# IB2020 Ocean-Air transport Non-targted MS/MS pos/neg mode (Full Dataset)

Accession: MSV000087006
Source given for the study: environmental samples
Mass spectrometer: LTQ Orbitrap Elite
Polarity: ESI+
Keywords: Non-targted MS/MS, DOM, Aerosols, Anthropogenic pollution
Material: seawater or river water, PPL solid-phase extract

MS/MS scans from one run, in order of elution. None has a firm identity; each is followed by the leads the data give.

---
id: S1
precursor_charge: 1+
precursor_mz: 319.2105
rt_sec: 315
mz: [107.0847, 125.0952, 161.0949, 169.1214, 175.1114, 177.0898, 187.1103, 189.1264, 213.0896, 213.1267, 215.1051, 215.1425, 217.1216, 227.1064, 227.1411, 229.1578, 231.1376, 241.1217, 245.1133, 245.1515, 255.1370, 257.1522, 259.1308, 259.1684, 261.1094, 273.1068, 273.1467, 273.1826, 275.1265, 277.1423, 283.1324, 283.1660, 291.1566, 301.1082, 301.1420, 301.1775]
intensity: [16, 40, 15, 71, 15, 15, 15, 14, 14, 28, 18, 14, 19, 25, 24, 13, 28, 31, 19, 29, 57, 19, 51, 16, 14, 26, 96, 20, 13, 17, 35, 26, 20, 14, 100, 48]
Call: Low-mass fragments fit 169.1214 C10H17O2+, 125.0952 C8H13O+, 107.0847 C8H11+. No formula scored well. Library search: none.

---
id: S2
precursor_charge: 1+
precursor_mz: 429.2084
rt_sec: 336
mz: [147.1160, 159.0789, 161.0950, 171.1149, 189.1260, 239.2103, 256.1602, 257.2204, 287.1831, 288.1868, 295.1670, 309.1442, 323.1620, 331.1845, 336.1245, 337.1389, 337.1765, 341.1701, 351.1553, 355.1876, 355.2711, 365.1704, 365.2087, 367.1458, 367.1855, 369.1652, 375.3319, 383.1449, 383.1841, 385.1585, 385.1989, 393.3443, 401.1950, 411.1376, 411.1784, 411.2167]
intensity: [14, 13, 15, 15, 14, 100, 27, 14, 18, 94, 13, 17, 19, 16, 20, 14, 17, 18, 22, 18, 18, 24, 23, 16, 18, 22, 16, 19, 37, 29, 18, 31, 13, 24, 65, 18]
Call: Low-mass fragments fit 159.0789 C11H11O+, 147.1160 C11H15+. No formula scored well. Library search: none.

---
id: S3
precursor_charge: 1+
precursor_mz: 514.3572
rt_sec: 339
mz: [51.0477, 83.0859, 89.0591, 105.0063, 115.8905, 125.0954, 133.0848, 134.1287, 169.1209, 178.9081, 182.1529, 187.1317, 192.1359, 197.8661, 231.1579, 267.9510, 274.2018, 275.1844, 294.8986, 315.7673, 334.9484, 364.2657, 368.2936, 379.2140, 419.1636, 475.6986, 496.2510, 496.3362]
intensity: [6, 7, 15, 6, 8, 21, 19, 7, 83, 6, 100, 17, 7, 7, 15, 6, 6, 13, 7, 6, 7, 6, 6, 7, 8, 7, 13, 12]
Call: Best ion formula, uncertain: C24H52NO10+. Another ion of the same compound would help confirm this. Confidence 0.75.
Annotated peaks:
- 83.0859 C6H11+
- 89.0591 C4H9O2+
- 125.0954 C8H13O+
- 133.0848 C6H13O3+
- 169.1209 C10H17O2+
- 182.1529 C11H20NO+
- 187.1317 C10H19O3+
- 231.1579 C12H23O4+
- 275.1844 C14H27O5+

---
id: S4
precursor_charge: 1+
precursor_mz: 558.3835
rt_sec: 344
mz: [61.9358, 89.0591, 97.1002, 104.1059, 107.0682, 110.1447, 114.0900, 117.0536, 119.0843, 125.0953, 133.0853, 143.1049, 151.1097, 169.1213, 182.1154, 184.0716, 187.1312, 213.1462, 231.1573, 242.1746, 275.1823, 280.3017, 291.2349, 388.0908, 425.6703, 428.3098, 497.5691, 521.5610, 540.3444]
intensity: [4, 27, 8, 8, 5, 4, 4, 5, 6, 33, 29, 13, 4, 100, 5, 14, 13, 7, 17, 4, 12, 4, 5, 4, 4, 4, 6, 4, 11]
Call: Best ion formula, uncertain: C26H56NO11+. Another ion of the same compound would help confirm this. Confidence 0.58.
Annotated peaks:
- 89.0591 C4H9O2+
- 97.1002 C7H13+
- 104.1059 C5H14NO+
- 114.0900 C6H12NO+
- 117.0536 C5H9O3+
- 119.0843 C9H11+
- 125.0953 C8H13O+
- 133.0853 C6H13O3+
- 143.1049 C8H15O2+
- 169.1213 C10H17O2+
- 182.1154 C10H16NO2+
- 184.0716 C9H12O4+•
- 187.1312 C10H19O3+
- 213.1462 C12H21O3+
- 231.1573 C12H23O4+

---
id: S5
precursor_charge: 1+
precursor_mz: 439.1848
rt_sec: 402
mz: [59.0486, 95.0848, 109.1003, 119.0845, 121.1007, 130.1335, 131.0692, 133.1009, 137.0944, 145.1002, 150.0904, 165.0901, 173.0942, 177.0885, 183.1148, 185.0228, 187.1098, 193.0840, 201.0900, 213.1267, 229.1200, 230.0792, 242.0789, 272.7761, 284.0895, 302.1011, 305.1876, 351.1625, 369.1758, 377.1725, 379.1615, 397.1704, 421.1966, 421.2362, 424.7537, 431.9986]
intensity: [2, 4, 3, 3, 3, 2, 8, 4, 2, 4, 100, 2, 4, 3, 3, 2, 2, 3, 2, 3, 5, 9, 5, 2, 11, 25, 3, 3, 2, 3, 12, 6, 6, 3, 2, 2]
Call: Best ion formula, uncertain: C24H27N2O6+. Confidence 0.75.
Annotated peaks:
- 95.0848 C7H11+
- 131.0692 C6H11O3+
- 150.0904 C9H12NO+
- 173.0942 C12H13O+
- 229.1200 C15H17O2+
- 230.0792 C13H12NO3+
- 242.0789 C14H12NO3+
- 284.0895 C16H14NO4+
- 302.1011 C16H16NO5+
- 379.1615 C22H23N2O4+ (C2H4O2 lost)

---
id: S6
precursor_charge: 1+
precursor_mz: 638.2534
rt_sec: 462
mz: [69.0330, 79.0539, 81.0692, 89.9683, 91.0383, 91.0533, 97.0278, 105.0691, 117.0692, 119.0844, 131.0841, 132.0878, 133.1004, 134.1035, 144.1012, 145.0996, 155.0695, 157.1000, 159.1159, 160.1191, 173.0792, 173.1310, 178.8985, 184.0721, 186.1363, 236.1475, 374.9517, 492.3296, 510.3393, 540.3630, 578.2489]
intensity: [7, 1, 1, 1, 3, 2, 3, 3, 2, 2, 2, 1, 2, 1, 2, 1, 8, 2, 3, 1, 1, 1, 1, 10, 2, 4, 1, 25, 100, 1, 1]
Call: Low-mass fragments fit 155.0695 C8H11O3+, 69.0330 C4H5O+. No formula scored well. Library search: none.

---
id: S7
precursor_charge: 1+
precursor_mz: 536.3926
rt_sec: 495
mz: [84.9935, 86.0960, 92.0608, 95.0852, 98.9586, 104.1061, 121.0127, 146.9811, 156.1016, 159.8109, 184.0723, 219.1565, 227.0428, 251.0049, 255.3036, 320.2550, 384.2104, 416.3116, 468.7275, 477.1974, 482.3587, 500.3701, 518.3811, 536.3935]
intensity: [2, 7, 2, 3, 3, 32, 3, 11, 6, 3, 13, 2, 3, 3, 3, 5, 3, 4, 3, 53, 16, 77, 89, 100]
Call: Best ion formula, uncertain: C31H54NO6+. The call may need more than this one scan. Confidence 0.62.
Annotated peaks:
- 86.0960 C5H12N+
- 104.1061 C5H14NO+
- 156.1016 C8H14NO2+
- 184.0723 C9H12O4+•
- 482.3587 C31H48NO3+ (3 H2O lost)
- 500.3701 C31H50NO4+ (2 H2O lost)
- 518.3811 C31H52NO5+ (H2O lost)
- 536.3935 C31H54NO6+ precursor

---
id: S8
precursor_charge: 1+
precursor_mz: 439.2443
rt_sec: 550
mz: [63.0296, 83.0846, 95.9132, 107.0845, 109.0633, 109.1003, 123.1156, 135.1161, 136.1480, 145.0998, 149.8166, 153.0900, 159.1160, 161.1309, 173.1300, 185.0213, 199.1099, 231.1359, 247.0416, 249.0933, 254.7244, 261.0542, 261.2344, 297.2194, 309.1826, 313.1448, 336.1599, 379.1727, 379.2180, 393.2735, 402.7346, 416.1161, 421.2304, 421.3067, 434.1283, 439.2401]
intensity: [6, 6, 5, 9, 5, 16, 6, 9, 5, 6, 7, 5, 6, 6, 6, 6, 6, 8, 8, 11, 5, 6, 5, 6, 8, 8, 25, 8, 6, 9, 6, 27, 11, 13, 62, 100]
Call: Best ion formula, uncertain: C25H36NaO5+.

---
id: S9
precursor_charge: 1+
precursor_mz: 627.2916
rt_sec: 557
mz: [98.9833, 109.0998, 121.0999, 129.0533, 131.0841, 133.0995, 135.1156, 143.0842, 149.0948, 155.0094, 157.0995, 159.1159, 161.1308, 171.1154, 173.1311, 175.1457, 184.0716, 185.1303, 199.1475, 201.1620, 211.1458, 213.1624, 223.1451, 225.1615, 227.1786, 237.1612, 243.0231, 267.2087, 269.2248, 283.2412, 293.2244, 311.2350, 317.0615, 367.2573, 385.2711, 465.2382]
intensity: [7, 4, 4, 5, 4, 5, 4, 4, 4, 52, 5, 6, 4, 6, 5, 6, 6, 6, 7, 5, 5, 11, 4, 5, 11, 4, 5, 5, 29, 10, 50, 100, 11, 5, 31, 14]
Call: Losses from the precursor: C6H10O5 to 465.2382. Low-mass fragments fit 173.1311 C13H17+, 171.1154 C13H15+, 159.1159 C12H15+. No formula scored well. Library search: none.

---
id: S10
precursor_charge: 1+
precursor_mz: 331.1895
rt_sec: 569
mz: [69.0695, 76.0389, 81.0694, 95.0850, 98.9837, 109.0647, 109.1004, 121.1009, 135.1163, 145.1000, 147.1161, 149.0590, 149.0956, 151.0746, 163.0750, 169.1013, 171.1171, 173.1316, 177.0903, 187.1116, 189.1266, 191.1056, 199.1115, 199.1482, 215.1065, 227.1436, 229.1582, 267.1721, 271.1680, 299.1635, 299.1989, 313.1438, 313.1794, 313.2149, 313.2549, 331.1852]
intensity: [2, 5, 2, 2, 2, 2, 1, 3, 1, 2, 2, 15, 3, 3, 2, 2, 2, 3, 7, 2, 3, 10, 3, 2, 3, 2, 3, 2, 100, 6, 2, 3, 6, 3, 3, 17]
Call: Likely formula C20H26O4 ([M+H]+, ion C20H27O4+). Confidence 0.80.
Annotated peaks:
- 149.0590 C9H9O2+
- 177.0903 C11H13O2+
- 191.1056 C12H15O2+
- 271.1680 C18H23O2+ (C2H4O2 lost)
- 331.1852 C20H27O4+ precursor

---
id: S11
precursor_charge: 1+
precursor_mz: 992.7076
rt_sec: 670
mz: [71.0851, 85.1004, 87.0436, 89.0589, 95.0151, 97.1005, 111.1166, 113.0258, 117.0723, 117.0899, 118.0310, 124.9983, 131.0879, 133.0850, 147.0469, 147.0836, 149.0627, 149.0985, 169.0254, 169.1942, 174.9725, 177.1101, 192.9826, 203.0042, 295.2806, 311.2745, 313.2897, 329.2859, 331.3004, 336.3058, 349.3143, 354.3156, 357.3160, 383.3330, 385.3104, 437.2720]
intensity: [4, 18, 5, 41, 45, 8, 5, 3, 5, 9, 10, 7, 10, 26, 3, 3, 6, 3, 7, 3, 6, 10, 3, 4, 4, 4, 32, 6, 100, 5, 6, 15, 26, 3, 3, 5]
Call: Low-mass fragments fit 133.0850 C6H13O3+, 117.0899 C6H13O2+, 97.1005 C7H13+, 89.0589 C4H9O2+, 85.1004 C6H13+. Commonly read as 133.0850 (polyethylene glycol unit), 89.0589 (polyethylene glycol unit), though other structures fit. No formula scored well. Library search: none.

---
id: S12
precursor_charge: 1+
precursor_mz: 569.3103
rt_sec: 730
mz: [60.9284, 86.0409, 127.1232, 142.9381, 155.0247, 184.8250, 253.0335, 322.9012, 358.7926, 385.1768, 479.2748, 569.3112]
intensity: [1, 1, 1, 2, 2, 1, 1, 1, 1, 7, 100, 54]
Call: Formula candidates: C34H41N4O4+ (60% of fragment height). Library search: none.
